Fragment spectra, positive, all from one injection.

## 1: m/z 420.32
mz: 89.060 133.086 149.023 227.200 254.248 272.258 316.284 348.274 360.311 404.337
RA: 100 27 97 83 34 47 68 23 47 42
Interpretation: By mass alone: 89.060 C4H9O2+. Often a marker: 89.060 (polyethylene glycol unit); isomers are possible. No confident formula. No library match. Elutes at 22.3 min.

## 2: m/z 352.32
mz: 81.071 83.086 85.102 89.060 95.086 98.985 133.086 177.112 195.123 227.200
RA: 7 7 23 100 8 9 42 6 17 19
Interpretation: By mass alone: 95.086 C7H11+, 89.060 C4H9O2+, 85.102 C6H13+, 83.086 C6H11+, 81.071 C6H9+. Often a marker: 89.060 (polyethylene glycol unit); isomers are possible. No confident formula. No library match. Elutes at 22.2 min.

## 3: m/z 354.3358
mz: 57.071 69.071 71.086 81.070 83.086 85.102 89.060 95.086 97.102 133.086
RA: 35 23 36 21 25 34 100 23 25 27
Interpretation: By mass alone: 97.102 C7H13+, 95.086 C7H11+, 89.060 C4H9O2+, 85.102 C6H13+, 83.086 C6H11+, 81.070 C6H9+, 71.086 C5H11+, 69.071 C5H9+, 57.071 C4H9+. Often a marker: 89.060 (polyethylene glycol unit); isomers are possible. No confident formula. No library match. Elutes at 22.2 min.

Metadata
Organism or sample type: Theonella swinhoei
Instrument: Q Exactive
Preparation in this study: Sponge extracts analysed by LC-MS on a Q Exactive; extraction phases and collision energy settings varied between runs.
Dataset: Theonella swinhoei (white chemotype)
Repository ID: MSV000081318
